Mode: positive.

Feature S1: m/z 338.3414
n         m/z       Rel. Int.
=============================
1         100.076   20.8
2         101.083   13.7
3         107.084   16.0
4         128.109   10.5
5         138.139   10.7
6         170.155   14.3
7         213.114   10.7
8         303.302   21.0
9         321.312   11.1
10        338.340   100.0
A weak lead: FA 22:1 amide, C22H43NO, [M+H]+. This scan alone may not settle the call. Confidence 0.53. RT = 8.4 min.
Peak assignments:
- 338.340: C22H44NO+ (precursor)
- 321.312: C22H41O+ loss of NH3
- 303.302: C22H39+ loss of H2O + NH3
- 170.155: C10H20NO+
- 107.084: C8H11+
- 100.076: C5H10NO+

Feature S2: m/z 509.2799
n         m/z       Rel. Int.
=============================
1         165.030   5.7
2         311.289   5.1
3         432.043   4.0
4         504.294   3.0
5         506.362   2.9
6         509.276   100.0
Best ion formula, uncertain: C29H43NaO4P+. This ion alone may not settle the call. RT = 6.9 min

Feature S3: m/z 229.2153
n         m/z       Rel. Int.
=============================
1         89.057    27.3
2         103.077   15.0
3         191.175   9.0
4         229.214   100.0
C14H29O2+; most likely C14H28O2 as [M+H]+. No structure assigned. RT = 7.0 min

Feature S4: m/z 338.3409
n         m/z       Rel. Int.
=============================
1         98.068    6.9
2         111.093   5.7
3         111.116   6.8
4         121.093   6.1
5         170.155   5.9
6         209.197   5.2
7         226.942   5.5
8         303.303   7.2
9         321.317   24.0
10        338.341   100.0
Best ion formula, uncertain: C22H44NO+. RT = 8.4 min

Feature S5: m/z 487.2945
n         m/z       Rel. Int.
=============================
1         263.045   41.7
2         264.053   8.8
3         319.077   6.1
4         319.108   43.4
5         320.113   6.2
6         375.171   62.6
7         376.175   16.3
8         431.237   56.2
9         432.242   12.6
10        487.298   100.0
Tentatively CC(C)(C)c1cc2c(c(C(C)(C)C)c1)OP(=O)(O)Oc1c(cc(C(C)(C)C)cc1C(C)(C)C)C2 (C29H43O4P, [M+H]+). Confidence 0.56. RT = 6.9 min.
Peak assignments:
- 487.298: C29H44O4P+ (precursor)
- 431.237: C25H36O4P+ loss of C4H8
- 375.171: C21H28O4P+
- 319.108: C17H20O4P+
Candidates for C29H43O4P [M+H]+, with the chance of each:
- CC(C)(C)c1cc2c(c(C(C)(C)C)c1)OP(=O)(O)Oc1c(cc(C(C)(C)C)cc1C(C)(C)C)C2 (0.56)
- COP1(=O)Oc2c(cc(C(C)(C)C)cc2C(C)(C)C)-c2cc(C(C)(C)C)cc(C(C)(C)C)c2O1 (0.03)
- CC(C)(C)c1cc(C(C)(C)C)c2cc1Cc1cc(c(C(C)(C)C)cc1C(C)(C)C)OP(=O)(O)O2 (0.03)
- something else (0.38)

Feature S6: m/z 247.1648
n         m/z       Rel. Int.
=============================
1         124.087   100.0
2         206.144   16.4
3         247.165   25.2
Ion formula C12H19N6+; adduct and structure open. This scan alone may not settle the call. Confidence 0.92. RT = 7.7 min.
Peak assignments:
- 247.165: C12H19N6+ (precursor)
- 124.087: C6H10N3+

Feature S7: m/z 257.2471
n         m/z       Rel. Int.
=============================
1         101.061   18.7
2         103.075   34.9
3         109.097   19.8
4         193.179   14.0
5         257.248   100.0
C16H33O2+; most likely C16H32O2 as [M+H]+. No structure assigned. Class: Fatty Acyls. Confidence 0.72. RT = 7.6 min.
Peak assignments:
- 257.248: C16H33O2+ (precursor)
- 103.075: C5H11O2+
- 101.061: C5H9O2+
Candidates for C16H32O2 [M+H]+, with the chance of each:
- Tetradecyl acetate, CCCCCCCCCCCCCCOC(C)=O (0.08)
- Methyl pentadecanoate, CCCCCCCCCCCCCCC(=O)OC (0.07)
- undecan-2-yl pentanoate, CCCCCCCCCC(C)OC(=O)CCCC (0.05)
- Palmitic acid, CCCCCCCCCCCCCCCC(=O)O (0.04)
- CC(C)CCCCCCCCOC(=O)C(C)(C)C (in silico) (0.03)
- something else (0.73)

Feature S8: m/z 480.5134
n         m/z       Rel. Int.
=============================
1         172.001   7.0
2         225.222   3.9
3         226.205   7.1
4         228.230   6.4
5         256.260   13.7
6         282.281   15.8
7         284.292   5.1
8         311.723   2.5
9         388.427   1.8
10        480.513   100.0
Best ion formula, uncertain: C32H66NO+. Confidence 0.68. RT = 9.1 min.
Peak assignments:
- 480.513: C32H66NO+ (precursor)
- 284.292: C18H38NO+
- 282.281: C18H36NO+
- 256.260: C16H34NO+
- 228.230: C14H30NO+
- 225.222: C15H29O+
Candidates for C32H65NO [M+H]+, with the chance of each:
- N-hexadecylhexadecanamide, CCCCCCCCCCCCCCCCNC(=O)CCCCCCCCCCCCCCC (0.27)
- N-octadecyltetradecanamide, CCCCCCCCCCCCCCCCCCNC(=O)CCCCCCCCCCCCC (0.11)
- something else (0.62)

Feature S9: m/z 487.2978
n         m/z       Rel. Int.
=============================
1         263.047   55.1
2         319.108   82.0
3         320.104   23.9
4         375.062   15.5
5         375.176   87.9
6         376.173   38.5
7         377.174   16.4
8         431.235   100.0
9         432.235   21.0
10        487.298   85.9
Best ion formula, uncertain: C29H44O4P+. This scan alone may not settle the call. RT = 6.9 min

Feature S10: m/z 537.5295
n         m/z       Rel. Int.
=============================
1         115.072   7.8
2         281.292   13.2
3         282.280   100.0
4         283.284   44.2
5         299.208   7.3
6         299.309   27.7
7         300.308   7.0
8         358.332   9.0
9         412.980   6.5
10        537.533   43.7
C34H69N2O2+; most likely C34H68N2O2 as [M+H]+. No structure assigned. This scan alone may not settle the call. Confidence 0.92. RT = 8.5 min.
Peak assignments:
- 537.533: C34H69N2O2+ (precursor)
- 282.280: C18H36NO+
- 281.292: C18H37N2+
Candidates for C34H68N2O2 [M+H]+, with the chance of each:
- N-[2-(hexadecanoylamino)ethyl]hexadecanamide, CCCCCCCCCCCCCCCC(=O)NCCNC(=O)CCCCCCCCCCCCCCC (0.45)
- something else (0.55)

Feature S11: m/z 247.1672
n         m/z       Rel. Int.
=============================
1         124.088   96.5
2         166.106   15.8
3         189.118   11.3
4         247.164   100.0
Ion formula C12H19N6+; adduct and structure open. This scan alone may not settle the call. Confidence 0.95. RT = 7.5 min.
Peak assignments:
- 247.164: C12H19N6+ (precursor)
- 124.088: C6H10N3+

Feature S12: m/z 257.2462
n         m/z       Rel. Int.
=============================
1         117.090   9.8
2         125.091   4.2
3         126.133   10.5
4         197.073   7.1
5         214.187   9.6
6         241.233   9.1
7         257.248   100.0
Ion formula C16H33O2+; adduct and structure open. This scan alone may not settle the call. RT = 7.6 min

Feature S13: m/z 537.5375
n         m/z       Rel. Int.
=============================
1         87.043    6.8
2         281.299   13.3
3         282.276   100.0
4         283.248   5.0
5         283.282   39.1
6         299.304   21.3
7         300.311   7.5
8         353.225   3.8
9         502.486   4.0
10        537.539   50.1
[M+H]+ of C34H68N2O2; a weak lead is N-[2-(hexadecanoylamino)ethyl]hexadecanamide, CCCCCCCCCCCCCCCC(=O)NCCNC(=O)CCCCCCCCCCCCCCC or something close to it. Class: Fatty Acyls. Confidence 0.66. RT = 8.5 min.
Peak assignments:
- 537.539: C34H69N2O2+ (precursor)
- 299.304: C18H39N2O+
- 282.276: C18H36NO+
- 87.043: C4H7O2+
Candidates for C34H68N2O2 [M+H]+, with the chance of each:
- N-[2-(hexadecanoylamino)ethyl]hexadecanamide, CCCCCCCCCCCCCCCC(=O)NCCNC(=O)CCCCCCCCCCCCCCC (0.66)
- something else (0.34)

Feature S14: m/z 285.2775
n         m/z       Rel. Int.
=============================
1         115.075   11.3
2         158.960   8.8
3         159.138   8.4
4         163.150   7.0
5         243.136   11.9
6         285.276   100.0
Ion formula C18H37O2+; adduct and structure open. This scan alone may not settle the call. RT = 8.2 min

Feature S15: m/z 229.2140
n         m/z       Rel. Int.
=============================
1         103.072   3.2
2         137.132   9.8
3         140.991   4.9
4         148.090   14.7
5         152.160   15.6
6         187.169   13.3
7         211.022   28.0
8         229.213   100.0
Ion formula C14H29O2+; adduct and structure open. This scan alone may not settle the call. RT = 7.0 min

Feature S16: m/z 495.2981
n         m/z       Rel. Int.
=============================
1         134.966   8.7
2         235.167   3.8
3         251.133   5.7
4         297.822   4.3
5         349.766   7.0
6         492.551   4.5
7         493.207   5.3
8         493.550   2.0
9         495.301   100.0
Ion formula C29H45NaO3P+; adduct and structure open. This ion alone may not settle the call. RT = 8.4 min

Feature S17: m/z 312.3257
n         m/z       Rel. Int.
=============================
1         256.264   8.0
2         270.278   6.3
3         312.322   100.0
Best ion formula, uncertain: C20H42NO+. This scan alone may not settle the call. Confidence 0.87. RT = 8.8 min.
Peak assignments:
- 312.322: C20H42NO+ (precursor)
- 270.278: C17H36NO+ loss of C3H6
- 256.264: C16H34NO+ loss of C4H8
Candidates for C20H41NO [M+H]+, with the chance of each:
- N-propylheptadecanamide, CCCCCCCCCCCCCCCCC(=O)NCCC (0.07)
- N-propan-2-ylheptadecanamide, CCCCCCCCCCCCCCCCC(=O)NC(C)C (0.03)
- something else (0.90)

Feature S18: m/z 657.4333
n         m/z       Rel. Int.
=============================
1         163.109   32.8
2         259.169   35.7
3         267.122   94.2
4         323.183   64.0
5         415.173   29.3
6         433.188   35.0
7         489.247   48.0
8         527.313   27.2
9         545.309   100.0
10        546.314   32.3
Tentatively CC(C)(C)c1cc(CCC(=O)OCC(CO)(CO)COC(=O)CCc2cc(C(C)(C)C)c(O)c(C(C)(C)C)c2)cc(C(C)(C)C)c1O (C39H60O8, [M+H]+). Confidence 0.56. RT = 7.4 min.
Peak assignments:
- 545.309: C31H45O8+
- 489.247: C27H37O8+
- 433.188: C23H29O8+
- 415.173: C23H27O7+
- 323.183: C18H27O5+
- 267.122: C14H19O5+
- 259.169: C17H23O2+
Candidates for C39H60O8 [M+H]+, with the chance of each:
- CC(C)(C)c1cc(CCC(=O)OCC(CO)(CO)COC(=O)CCc2cc(C(C)(C)C)c(O)c(C(C)(C)C)c2)cc(C(C)(C)C)c1O (0.56)
- CC(C)(C)c1cc(CCC(=O)OCC(C)(COC(=O)CCc2cc(C(C)(C)C)c(O)c(C(C)(C)C)c2)C(O)O)cc(C(C)(C)C)c1O (0.04)
- something else (0.40)

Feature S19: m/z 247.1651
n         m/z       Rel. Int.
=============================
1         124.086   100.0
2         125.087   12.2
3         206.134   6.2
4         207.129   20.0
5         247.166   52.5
Ion formula C12H19N6+; adduct and structure open. This scan alone may not settle the call. Confidence 0.94. RT = 7.3 min.
Peak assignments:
- 247.166: C12H19N6+ (precursor)
- 124.086: C6H10N3+

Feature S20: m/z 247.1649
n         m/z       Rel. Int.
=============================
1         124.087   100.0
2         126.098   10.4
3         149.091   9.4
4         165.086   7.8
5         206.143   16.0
Ion formula C12H19N6+; adduct and structure open. This scan alone may not settle the call. Confidence 0.97. RT = 7.3 min.
Peak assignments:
- 124.087: C6H10N3+

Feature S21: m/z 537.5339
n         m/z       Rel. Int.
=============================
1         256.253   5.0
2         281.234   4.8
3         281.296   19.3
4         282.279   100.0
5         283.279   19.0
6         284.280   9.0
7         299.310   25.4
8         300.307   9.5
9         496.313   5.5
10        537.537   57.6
[M+H]+ of C34H68N2O2; a weak lead is N-[2-(hexadecanoylamino)ethyl]hexadecanamide, CCCCCCCCCCCCCCCC(=O)NCCNC(=O)CCCCCCCCCCCCCCC or something close to it. This scan alone may not settle the call. Confidence 0.63. RT = 8.5 min.
Peak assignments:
- 537.537: C34H69N2O2+ (precursor)
- 282.279: C18H36NO+
- 281.296: C18H37N2+
Candidates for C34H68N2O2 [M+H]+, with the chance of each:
- N-[2-(hexadecanoylamino)ethyl]hexadecanamide, CCCCCCCCCCCCCCCC(=O)NCCNC(=O)CCCCCCCCCCCCCCC (0.63)
- something else (0.37)

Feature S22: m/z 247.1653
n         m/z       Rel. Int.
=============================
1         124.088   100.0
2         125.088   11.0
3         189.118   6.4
Best ion formula, uncertain: C12H19N6+. Confidence 0.74. RT = 7.4 min.
Peak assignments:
- 124.088: C6H10N3+

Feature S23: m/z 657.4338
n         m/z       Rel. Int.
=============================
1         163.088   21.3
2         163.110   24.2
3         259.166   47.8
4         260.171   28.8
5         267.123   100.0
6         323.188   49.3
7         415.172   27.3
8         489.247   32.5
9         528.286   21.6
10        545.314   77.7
Tentatively CC(C)(C)c1cc(CCC(=O)OCC(CO)(CO)COC(=O)CCc2cc(C(C)(C)C)c(O)c(C(C)(C)C)c2)cc(C(C)(C)C)c1O (C39H60O8, [M+H]+). This scan alone may not settle the call. Confidence 0.54. RT = 7.4 min.
Peak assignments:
- 545.314: C31H45O8+
- 489.247: C27H37O8+
- 415.172: C23H27O7+
- 267.123: C14H19O5+
- 259.166: C17H23O2+
- 163.110: C11H15O+
Candidates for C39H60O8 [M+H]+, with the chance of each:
- CC(C)(C)c1cc(CCC(=O)OCC(CO)(CO)COC(=O)CCc2cc(C(C)(C)C)c(O)c(C(C)(C)C)c2)cc(C(C)(C)C)c1O (0.54)
- CC(C)(C)c1cc(CCC(=O)OCC(C)(COC(=O)CCc2cc(C(C)(C)C)c(O)c(C(C)(C)C)c2)C(O)O)cc(C(C)(C)C)c1O (0.03)
- something else (0.43)

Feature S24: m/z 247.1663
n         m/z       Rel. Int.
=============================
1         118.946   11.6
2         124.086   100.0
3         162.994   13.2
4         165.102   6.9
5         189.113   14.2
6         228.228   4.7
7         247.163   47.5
Ion formula C12H19N6+; adduct and structure open. This scan alone may not settle the call. Confidence 0.92. RT = 7.5 min.
Peak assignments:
- 247.163: C12H19N6+ (precursor)
- 189.113: C10H13N4+ loss of C2H6N2
- 124.086: C6H10N3+

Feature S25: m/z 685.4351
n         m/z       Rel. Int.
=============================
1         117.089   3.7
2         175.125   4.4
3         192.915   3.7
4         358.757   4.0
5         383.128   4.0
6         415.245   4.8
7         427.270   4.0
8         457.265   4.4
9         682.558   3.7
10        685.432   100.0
Ion formula C42H63NaO4P+; adduct and structure open. This ion alone may not settle the call. RT = 9.2 min

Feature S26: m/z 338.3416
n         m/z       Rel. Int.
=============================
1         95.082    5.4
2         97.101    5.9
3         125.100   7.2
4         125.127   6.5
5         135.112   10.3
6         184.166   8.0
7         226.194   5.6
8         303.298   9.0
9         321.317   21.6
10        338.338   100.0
Ion formula C22H44NO+; adduct and structure open. RT = 8.4 min

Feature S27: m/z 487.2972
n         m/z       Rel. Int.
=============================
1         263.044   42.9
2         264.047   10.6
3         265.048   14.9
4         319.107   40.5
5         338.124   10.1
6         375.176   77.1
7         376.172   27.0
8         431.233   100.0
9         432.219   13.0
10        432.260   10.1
Best ion formula, uncertain: C29H44O4P+. This scan alone may not settle the call. Confidence 0.77. RT = 7.0 min.
Peak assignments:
- 431.233: C25H36O4P+ loss of C4H8
- 319.107: C17H20O4P+
- 263.044: C13H12O4P+
Candidates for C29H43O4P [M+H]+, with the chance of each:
- CC(C)(C)c1cc2c(c(C(C)(C)C)c1)OP(=O)(O)Oc1c(cc(C(C)(C)C)cc1C(C)(C)C)C2 (0.31)
- something else (0.69)

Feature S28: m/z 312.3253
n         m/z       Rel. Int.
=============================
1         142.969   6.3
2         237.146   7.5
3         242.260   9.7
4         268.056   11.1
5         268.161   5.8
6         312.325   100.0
Best ion formula, uncertain: C20H42NO+. This scan alone may not settle the call. RT = 8.8 min

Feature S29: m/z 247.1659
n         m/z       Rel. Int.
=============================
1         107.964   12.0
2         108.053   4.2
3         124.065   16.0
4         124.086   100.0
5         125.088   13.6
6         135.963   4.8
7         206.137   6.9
Ion formula C12H19N6+; adduct and structure open. This scan alone may not settle the call. Confidence 0.92. RT = 7.7 min.
Peak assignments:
- 206.137: C10H16N5+ loss of C2H3N
- 124.086: C6H10N3+
- 108.053: C5H6N3+

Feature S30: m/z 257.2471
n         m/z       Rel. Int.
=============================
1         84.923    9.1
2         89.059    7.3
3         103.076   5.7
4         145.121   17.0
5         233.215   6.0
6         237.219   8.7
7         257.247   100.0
C16H33O2+; most likely C16H32O2 as [M+H]+. No structure assigned. Confidence 0.76. RT = 7.6 min.
Peak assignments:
- 257.247: C16H33O2+ (precursor)
- 145.121: C8H17O2+
- 103.076: C5H11O2+
Candidates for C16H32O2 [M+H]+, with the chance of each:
- Octyl octanoate, CCCCCCCCOC(=O)CCCCCCC (0.44)
- 6-methylheptyl octanoate, CCCCCCCC(=O)OCCCCCC(C)C (0.05)
- something else (0.51)

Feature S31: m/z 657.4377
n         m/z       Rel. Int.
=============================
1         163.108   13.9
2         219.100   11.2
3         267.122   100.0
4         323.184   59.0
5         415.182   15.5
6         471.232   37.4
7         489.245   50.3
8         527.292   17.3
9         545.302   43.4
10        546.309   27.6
Tentatively CC(C)(C)c1cc(CCC(=O)OCC(CO)(CO)COC(=O)CCc2cc(C(C)(C)C)c(O)c(C(C)(C)C)c2)cc(C(C)(C)C)c1O (C39H60O8, [M+H]+). This scan alone may not settle the call. Confidence 0.54. RT = 7.4 min.
Peak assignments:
- 489.245: C27H37O8+
- 471.232: C27H35O7+
- 323.184: C18H27O5+
- 267.122: C14H19O5+
- 219.100: C13H15O3+
Candidates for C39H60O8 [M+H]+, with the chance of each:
- CC(C)(C)c1cc(CCC(=O)OCC(CO)(CO)COC(=O)CCc2cc(C(C)(C)C)c(O)c(C(C)(C)C)c2)cc(C(C)(C)C)c1O (0.54)
- CC(C)(C)c1cc(CCC(=O)OCC(C)(COC(=O)CCc2cc(C(C)(C)C)c(O)c(C(C)(C)C)c2)C(O)O)cc(C(C)(C)C)c1O (0.03)
- something else (0.43)

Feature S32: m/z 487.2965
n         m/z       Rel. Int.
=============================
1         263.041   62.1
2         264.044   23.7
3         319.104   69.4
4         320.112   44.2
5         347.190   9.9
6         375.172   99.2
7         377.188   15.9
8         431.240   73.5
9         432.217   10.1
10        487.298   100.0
Best ion formula, uncertain: C29H44O4P+. This scan alone may not settle the call. RT = 6.9 min

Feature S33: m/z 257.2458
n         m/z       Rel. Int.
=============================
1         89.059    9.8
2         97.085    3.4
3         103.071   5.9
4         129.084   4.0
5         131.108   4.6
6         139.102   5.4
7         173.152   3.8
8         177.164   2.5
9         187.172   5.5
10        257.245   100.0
C16H33O2+; most likely C16H32O2 as [M+H]+. No structure assigned. RT = 7.6 min

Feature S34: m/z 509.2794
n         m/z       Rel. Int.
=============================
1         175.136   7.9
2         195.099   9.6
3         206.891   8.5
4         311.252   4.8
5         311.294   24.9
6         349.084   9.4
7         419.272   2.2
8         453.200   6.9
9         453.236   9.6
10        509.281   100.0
Best ion formula, uncertain: C29H43NaO4P+. This ion alone may not settle the call. RT = 6.9 min

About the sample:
Sample origin: Staphylococcus aureus
Mass spectrometer: maXis
Study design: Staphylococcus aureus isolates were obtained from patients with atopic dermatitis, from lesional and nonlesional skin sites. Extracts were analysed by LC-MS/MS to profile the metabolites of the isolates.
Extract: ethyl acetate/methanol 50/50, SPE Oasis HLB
Clinical group: atopic dermatitis
Material: bacterial isolate extract
Data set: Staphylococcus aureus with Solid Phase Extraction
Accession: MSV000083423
